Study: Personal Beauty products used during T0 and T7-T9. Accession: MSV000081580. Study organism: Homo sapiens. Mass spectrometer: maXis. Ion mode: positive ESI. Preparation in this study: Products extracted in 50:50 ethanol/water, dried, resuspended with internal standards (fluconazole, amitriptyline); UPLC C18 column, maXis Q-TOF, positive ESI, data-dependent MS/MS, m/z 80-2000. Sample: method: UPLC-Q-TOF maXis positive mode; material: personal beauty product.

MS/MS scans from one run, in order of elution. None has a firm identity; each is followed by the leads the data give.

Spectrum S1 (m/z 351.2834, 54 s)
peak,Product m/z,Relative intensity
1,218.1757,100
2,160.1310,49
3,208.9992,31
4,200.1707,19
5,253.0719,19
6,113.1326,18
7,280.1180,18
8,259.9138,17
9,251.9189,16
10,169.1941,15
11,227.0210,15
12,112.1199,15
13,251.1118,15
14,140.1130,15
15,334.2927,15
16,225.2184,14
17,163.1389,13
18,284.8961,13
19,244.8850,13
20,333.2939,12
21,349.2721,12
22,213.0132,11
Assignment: Low-mass fragments fit 169.1941 C12H25+, 113.1326 C8H17+.

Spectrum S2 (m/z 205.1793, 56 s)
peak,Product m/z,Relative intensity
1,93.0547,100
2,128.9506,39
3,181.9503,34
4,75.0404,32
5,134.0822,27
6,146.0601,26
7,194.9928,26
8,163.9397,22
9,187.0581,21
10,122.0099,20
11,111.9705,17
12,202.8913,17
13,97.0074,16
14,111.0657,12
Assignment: A weak lead: MG O-8:0, C11H24O3, [M+H]+. Much of the strong signal is not assigned to this ion.

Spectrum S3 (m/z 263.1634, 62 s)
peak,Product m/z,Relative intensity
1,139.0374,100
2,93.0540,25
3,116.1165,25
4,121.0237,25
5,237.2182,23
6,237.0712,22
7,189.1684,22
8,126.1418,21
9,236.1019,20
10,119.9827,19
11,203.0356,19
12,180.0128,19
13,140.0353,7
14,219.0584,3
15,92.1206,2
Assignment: The ion is C16H23O3+. A better scan would help confirm this.

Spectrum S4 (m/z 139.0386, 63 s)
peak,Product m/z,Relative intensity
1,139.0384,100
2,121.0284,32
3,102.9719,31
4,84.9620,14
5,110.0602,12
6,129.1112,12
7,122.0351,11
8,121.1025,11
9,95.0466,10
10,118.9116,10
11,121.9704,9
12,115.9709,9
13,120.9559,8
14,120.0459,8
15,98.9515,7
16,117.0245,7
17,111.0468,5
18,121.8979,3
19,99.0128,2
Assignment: C7H7O3+; most likely C7H6O3 as [M+H]+. No structure assigned.

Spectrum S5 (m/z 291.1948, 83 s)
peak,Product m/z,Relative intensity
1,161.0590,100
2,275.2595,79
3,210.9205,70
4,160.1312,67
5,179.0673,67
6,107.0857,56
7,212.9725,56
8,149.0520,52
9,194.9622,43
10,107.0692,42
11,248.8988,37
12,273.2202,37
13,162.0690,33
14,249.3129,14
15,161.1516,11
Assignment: [M+H]+ of C18H26O3; a weak lead is Octinoxate, CCCCC(CC)COC(=O)C=Cc1ccc(OC)cc1 or something close to it. Much of the strong signal is not assigned to this ion.

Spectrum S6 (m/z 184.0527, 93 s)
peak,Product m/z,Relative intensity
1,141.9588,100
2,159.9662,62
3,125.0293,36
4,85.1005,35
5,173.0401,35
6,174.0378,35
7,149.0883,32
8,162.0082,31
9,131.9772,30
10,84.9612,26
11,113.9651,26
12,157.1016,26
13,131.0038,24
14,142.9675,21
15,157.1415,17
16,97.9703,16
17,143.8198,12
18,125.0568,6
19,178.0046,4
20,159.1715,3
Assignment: No confident match or formula.

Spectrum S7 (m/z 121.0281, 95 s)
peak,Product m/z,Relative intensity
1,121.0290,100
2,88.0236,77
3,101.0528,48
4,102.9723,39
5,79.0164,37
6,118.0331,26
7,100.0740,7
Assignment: Best ion formula, uncertain: C7H5O2+. This ion alone may not settle the call.

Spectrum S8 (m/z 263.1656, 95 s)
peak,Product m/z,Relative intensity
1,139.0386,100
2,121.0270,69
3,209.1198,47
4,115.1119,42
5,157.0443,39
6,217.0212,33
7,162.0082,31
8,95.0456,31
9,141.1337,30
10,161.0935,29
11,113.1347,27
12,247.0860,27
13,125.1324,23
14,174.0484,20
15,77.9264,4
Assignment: Best ion formula, uncertain: C16H23O3+. A better scan would help confirm this. Much of the strong signal is not assigned to this ion.

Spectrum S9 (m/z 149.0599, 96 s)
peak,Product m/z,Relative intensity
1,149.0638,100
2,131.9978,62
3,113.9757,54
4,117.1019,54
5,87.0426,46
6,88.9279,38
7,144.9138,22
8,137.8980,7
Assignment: Low-mass fragments fit 87.0426 C4H7O2+.

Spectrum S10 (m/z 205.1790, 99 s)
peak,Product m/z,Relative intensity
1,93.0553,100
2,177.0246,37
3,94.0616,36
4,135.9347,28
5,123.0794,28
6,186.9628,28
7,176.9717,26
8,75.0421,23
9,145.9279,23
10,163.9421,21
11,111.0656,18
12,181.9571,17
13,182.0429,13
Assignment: A weak lead: MG O-8:0, C11H24O3, [M+H]+. Much of the strong signal is not assigned to this ion.

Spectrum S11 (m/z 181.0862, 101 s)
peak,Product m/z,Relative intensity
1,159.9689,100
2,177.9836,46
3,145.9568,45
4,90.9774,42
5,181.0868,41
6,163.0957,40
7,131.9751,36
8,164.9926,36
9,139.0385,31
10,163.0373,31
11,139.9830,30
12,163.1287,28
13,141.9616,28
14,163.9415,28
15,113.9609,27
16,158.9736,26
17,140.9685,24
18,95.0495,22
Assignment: Best ion formula, uncertain: C10H13O3+. Much of the strong signal is not assigned to this ion.

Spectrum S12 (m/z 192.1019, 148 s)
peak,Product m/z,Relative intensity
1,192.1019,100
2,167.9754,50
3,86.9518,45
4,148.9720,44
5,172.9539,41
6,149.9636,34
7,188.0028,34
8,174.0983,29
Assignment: Best ion formula, uncertain: C11H14NO2+. Much of the strong signal is not assigned to this ion.

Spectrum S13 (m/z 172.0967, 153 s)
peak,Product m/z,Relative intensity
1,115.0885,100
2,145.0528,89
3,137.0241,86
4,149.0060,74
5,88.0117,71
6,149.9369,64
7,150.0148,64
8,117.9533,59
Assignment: Best ion formula, uncertain: C8H14NO3+. Much of the strong signal is not assigned to this ion.

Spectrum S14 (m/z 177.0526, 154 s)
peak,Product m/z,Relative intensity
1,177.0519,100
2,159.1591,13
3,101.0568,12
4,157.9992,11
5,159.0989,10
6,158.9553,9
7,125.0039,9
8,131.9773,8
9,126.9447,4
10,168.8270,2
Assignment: The ion is C8H10NaO3+. This ion alone may not settle the call.

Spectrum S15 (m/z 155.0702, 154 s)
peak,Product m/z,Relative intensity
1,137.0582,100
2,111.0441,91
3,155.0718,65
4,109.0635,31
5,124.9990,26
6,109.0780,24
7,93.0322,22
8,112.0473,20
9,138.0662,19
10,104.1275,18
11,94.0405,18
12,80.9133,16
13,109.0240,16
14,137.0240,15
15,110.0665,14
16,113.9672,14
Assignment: Losses from the precursor: H2O to 137.0582, CH2O2 to 109.0635. Candidate ion formulas, none certain: C8H11O3+ (50% of fragment height). The first would be C8H10O3 as [M+H]+. If C8H11O3+: peaks explained: 137.0582 C8H9O2+, 111.0441 C6H7O2+, 109.0635 C7H9O+, 93.0322 C6H5O+.

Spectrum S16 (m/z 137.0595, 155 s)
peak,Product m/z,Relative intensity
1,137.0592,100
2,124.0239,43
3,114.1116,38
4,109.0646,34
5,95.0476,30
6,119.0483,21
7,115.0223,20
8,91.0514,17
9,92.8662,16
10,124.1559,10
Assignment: C8H9O2+; most likely C8H8O2 as [M+H]+. No structure assigned.

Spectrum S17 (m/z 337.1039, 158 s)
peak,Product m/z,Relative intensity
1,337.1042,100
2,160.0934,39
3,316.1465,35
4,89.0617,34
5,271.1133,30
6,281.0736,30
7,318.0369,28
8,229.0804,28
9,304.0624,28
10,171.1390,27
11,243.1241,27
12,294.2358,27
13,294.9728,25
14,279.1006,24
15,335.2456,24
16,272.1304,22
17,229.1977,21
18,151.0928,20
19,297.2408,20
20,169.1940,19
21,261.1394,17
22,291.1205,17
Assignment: Low-mass fragments fit 171.1390 C10H19O2+.

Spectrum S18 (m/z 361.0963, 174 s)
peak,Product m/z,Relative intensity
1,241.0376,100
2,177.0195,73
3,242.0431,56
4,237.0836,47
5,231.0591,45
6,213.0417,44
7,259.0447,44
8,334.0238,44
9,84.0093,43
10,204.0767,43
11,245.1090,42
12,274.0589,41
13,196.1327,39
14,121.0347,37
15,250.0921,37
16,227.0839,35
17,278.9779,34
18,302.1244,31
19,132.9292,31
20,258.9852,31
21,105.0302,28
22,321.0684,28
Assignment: Low-mass fragments fit 84.0093 C3H2NO2+. Candidate ion formulas, none certain: C16H17N4O4S+ (73% of fragment height).

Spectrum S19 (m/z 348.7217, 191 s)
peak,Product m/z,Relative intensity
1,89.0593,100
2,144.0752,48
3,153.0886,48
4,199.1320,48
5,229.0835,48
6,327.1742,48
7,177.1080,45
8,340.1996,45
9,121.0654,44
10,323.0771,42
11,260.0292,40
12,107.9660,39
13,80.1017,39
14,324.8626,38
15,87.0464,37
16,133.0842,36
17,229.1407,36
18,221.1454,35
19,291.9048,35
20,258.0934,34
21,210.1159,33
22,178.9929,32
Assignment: Low-mass fragments fit 144.0752 C5H10N3O2+, 89.0593 C4H9O2+.

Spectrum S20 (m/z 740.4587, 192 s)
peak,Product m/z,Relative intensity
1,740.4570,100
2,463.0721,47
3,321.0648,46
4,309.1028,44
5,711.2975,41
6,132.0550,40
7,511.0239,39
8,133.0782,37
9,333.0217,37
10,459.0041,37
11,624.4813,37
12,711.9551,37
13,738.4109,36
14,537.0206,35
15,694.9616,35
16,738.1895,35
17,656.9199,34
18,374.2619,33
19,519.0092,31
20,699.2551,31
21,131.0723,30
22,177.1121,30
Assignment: Best ion formula, uncertain: C32H70NO17+. A better scan would help confirm this. Much of the strong signal is not assigned to this ion.

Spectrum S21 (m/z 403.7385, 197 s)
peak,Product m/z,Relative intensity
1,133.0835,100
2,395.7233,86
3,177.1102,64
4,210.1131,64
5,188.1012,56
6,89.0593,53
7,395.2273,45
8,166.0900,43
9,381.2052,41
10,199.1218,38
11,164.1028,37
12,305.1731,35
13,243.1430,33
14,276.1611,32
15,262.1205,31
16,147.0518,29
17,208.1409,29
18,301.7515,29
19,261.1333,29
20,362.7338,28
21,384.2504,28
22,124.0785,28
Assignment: Low-mass fragments fit 89.0593 C4H9O2+.

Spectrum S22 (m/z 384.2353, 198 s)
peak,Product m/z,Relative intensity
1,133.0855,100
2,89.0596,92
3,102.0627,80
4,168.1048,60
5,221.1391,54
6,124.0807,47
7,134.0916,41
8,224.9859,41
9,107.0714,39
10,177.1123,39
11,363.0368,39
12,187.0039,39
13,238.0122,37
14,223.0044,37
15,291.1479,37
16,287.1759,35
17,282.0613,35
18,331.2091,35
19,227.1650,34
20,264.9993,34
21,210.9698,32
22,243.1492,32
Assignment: Low-mass fragments fit 89.0596 C4H9O2+.
